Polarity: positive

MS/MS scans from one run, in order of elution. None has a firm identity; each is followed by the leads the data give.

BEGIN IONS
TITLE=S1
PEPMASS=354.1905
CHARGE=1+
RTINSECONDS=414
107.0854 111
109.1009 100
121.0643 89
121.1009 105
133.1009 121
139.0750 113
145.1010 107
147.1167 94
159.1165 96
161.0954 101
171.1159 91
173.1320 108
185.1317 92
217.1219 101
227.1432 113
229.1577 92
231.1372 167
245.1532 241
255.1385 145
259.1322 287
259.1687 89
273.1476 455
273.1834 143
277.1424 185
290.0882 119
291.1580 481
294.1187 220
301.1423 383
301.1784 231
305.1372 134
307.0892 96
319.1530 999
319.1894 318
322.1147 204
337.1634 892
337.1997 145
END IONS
By mass alone: 173.1320 C13H17+, 171.1159 C13H15+, 159.1165 C12H15+, 147.1167 C11H15+, 121.0643 C8H9O+, 109.1009 C8H13+, 107.0854 C8H11+.

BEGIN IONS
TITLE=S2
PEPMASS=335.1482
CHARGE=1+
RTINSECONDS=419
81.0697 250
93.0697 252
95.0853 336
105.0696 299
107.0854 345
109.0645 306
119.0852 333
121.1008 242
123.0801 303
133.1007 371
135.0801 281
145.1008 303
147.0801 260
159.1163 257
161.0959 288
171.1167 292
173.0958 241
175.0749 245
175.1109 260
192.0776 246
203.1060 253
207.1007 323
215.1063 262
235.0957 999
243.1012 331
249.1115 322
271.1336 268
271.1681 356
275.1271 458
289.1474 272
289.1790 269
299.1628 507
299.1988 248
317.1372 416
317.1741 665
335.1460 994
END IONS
By mass alone: 171.1167 C13H15+, 159.1163 C12H15+, 135.0801 C9H11O+, 123.0801 C8H11O+, 119.0852 C9H11+, 109.0645 C7H9O+, 107.0854 C8H11+, 105.0696 C8H9+, 95.0853 C7H11+, 93.0697 C7H9+, 81.0697 C6H9+.

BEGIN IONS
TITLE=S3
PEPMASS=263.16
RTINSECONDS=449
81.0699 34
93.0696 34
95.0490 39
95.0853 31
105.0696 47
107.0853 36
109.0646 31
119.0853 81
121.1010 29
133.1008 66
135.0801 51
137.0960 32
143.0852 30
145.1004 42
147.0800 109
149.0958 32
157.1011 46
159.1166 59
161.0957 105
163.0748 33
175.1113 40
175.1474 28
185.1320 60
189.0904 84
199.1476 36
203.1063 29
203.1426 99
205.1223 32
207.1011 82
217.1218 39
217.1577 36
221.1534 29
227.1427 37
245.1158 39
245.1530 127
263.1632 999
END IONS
By mass alone: 137.0960 C9H13O+, 109.0646 C7H9O+, 107.0853 C8H11+, 95.0853 C7H11+, 95.0490 C6H7O+, 93.0696 C7H9+, 81.0699 C6H9+.

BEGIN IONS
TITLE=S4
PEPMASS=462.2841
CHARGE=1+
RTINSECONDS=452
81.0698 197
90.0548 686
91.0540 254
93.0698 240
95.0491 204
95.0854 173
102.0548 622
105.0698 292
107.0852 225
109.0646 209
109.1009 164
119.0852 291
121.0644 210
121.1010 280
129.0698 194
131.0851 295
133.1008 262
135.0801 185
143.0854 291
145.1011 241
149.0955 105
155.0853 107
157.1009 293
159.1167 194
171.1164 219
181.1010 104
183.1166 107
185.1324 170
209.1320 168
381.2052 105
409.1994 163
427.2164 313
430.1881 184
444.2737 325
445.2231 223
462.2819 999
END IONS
By mass alone: 171.1164 C13H15+, 159.1167 C12H15+, 157.1009 C12H13+, 155.0853 C12H11+, 149.0955 C10H13O+, 143.0854 C11H11+, 135.0801 C9H11O+, 131.0851 C10H11+, 129.0698 C10H9+, 121.0644 C8H9O+, 119.0852 C9H11+, 109.1009 C8H13+, 109.0646 C7H9O+, 107.0852 C8H11+, 105.0698 C8H9+, 102.0548 C4H8NO2+, 95.0854 C7H11+, 95.0491 C6H7O+, 93.0698 C7H9+, 91.0540 C7H7+, 90.0548 C3H8NO2+, 81.0698 C6H9+.

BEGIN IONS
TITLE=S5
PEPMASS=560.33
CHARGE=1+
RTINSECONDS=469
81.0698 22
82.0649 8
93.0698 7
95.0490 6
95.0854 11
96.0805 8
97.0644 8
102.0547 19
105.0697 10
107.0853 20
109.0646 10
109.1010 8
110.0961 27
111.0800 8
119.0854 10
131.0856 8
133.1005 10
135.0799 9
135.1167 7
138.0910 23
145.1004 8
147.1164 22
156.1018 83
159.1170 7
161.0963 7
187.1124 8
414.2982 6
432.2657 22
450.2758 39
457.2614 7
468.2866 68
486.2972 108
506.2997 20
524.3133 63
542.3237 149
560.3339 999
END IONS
By mass alone: 156.1018 C8H14NO2+, 147.1164 C11H15+, 138.0910 C8H12NO+, 135.0799 C9H11O+, 131.0856 C10H11+, 119.0854 C9H11+, 111.0800 C7H11O+, 110.0961 C7H12N+, 109.1010 C8H13+, 109.0646 C7H9O+, 107.0853 C8H11+, 105.0697 C8H9+, 102.0547 C4H8NO2+, 97.0644 C6H9O+, 96.0805 C6H10N+, 95.0854 C7H11+, 82.0649 C5H8N+, 81.0698 C6H9+.

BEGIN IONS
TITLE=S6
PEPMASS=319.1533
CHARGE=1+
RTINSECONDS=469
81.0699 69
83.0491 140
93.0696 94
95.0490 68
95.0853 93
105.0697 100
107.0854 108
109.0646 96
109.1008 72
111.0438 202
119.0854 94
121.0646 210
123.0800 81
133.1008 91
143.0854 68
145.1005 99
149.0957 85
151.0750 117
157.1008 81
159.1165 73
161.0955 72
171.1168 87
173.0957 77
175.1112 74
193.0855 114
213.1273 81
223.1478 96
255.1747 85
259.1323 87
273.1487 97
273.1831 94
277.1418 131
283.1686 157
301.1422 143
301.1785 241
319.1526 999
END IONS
By mass alone: 171.1168 C13H15+, 159.1165 C12H15+, 157.1008 C12H13+, 149.0957 C10H13O+, 143.0854 C11H11+, 123.0800 C8H11O+, 121.0646 C8H9O+, 119.0854 C9H11+, 111.0438 C6H7O2+, 109.1008 C8H13+, 109.0646 C7H9O+, 107.0854 C8H11+, 105.0697 C8H9+, 95.0853 C7H11+, 95.0490 C6H7O+, 93.0696 C7H9+, 83.0491 C5H7O+, 81.0699 C6H9+.

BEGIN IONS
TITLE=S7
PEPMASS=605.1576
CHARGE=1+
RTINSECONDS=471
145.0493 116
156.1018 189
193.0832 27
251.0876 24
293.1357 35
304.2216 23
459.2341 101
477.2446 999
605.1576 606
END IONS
By mass alone: 156.1018 C8H14NO2+, 145.0493 C6H9O4+.

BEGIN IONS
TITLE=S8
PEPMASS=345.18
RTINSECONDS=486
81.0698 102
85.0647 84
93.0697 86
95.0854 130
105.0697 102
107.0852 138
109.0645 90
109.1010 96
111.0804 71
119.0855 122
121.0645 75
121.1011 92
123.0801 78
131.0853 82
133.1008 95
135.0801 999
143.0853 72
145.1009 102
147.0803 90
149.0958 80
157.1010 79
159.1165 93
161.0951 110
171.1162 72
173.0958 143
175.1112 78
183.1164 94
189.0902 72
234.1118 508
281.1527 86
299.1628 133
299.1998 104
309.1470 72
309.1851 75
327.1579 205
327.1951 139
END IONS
By mass alone: 171.1162 C13H15+, 159.1165 C12H15+, 157.1010 C12H13+, 149.0958 C10H13O+, 143.0853 C11H11+, 135.0801 C9H11O+, 131.0853 C10H11+, 123.0801 C8H11O+, 121.0645 C8H9O+, 119.0855 C9H11+, 111.0804 C7H11O+, 109.1010 C8H13+, 109.0645 C7H9O+, 107.0852 C8H11+, 105.0697 C8H9+, 95.0854 C7H11+, 93.0697 C7H9+, 85.0647 C5H9O+, 81.0698 C6H9+.

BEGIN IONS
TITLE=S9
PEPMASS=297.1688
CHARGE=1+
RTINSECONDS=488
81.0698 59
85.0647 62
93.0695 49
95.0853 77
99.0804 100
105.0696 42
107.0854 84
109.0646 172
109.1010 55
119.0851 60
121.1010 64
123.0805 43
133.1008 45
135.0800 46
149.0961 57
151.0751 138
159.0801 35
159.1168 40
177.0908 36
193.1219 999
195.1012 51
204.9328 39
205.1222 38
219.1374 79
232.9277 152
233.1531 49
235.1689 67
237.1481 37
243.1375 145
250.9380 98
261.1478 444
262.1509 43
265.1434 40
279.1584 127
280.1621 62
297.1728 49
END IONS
By mass alone: 149.0961 C10H13O+, 119.0851 C9H11+, 109.1010 C8H13+, 109.0646 C7H9O+, 107.0854 C8H11+, 99.0804 C6H11O+, 95.0853 C7H11+, 85.0647 C5H9O+, 81.0698 C6H9+.

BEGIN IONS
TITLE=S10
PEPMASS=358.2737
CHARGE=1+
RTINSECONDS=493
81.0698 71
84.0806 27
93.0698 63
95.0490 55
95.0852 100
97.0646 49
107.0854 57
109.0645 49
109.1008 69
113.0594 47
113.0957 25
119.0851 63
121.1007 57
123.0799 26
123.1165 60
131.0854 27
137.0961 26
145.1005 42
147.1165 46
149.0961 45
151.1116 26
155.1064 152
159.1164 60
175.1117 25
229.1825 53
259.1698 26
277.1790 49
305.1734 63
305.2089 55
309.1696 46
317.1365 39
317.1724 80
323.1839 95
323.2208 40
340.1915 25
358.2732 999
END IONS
By mass alone: 159.1164 C12H15+, 155.1064 C9H15O2+, 151.1116 C10H15O+, 149.0961 C10H13O+, 147.1165 C11H15+, 137.0961 C9H13O+, 131.0854 C10H11+, 123.1165 C9H15+, 123.0799 C8H11O+, 119.0851 C9H11+, 113.0957 C7H13O+, 113.0594 C6H9O2+, 109.1008 C8H13+, 109.0645 C7H9O+, 107.0854 C8H11+, 97.0646 C6H9O+, 95.0852 C7H11+, 95.0490 C6H7O+, 93.0698 C7H9+, 84.0806 C5H10N+, 81.0698 C6H9+.

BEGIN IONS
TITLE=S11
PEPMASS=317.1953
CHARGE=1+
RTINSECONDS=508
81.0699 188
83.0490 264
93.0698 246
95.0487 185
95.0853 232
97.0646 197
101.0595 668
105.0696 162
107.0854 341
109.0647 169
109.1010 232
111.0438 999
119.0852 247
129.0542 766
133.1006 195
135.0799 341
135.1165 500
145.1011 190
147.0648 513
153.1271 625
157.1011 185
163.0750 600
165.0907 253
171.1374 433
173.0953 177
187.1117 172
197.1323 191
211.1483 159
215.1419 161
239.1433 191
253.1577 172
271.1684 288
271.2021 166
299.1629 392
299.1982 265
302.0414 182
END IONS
By mass alone: 171.1374 C10H19O2+, 153.1271 C10H17O+, 135.1165 C10H15+, 129.0542 C6H9O3+, 111.0438 C6H7O2+, 109.1010 C8H13+, 109.0647 C7H9O+, 107.0854 C8H11+, 105.0696 C8H9+, 101.0595 C5H9O2+, 97.0646 C6H9O+, 95.0853 C7H11+, 95.0487 C6H7O+, 93.0698 C7H9+, 83.0490 C5H7O+, 81.0699 C6H9+.

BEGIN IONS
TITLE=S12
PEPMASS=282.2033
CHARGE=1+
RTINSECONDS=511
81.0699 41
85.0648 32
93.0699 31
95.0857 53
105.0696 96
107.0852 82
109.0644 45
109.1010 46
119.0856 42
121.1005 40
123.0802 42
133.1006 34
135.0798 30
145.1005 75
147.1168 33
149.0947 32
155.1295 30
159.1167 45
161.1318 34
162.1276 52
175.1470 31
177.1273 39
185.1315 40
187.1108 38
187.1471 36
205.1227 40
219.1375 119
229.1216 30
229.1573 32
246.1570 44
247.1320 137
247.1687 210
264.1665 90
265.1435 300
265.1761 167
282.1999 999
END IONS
By mass alone: 85.0648 C5H9O+, 81.0699 C6H9+.

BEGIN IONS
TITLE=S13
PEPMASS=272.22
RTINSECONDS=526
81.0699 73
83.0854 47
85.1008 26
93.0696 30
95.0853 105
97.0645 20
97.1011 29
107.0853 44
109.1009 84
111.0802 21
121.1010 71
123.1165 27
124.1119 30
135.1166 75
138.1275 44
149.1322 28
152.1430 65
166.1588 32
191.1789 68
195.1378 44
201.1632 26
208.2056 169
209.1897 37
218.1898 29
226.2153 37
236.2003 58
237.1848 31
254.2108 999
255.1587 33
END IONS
By mass alone: 152.1430 C10H18N+, 109.1009 C8H13+, 95.0853 C7H11+, 81.0699 C6H9+.

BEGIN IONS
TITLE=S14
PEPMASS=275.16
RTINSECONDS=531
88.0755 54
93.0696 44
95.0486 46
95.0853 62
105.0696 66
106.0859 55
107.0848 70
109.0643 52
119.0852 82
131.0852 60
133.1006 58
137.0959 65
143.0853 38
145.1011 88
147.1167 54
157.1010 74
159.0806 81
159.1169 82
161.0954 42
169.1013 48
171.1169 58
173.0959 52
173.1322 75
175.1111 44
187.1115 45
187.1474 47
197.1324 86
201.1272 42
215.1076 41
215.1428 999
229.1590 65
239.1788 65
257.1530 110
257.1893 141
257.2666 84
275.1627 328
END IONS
By mass alone: 147.1167 C11H15+, 137.0959 C9H13O+, 119.0852 C9H11+, 109.0643 C7H9O+, 107.0848 C8H11+, 106.0859 C4H12NO2+, 105.0696 C8H9+, 95.0853 C7H11+, 88.0755 C4H10NO+.

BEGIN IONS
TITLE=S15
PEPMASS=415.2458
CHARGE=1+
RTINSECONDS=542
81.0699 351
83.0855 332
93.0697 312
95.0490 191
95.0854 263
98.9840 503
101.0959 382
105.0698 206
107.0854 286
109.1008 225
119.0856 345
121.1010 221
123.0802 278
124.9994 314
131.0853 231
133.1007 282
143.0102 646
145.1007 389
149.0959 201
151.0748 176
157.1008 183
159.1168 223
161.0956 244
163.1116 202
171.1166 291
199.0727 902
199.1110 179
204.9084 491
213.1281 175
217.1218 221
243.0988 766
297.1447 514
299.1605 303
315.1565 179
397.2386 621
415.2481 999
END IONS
By mass alone: 171.1166 C13H15+, 163.1116 C11H15O+, 159.1168 C12H15+, 157.1008 C12H13+, 149.0959 C10H13O+, 131.0853 C10H11+, 123.0802 C8H11O+, 119.0856 C9H11+, 109.1008 C8H13+, 107.0854 C8H11+, 105.0698 C8H9+, 101.0959 C6H13O+, 95.0854 C7H11+, 95.0490 C6H7O+, 93.0697 C7H9+, 83.0855 C6H11+, 81.0699 C6H9+. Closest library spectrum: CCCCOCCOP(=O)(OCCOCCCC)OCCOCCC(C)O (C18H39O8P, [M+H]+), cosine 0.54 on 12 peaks; too weak to name it.
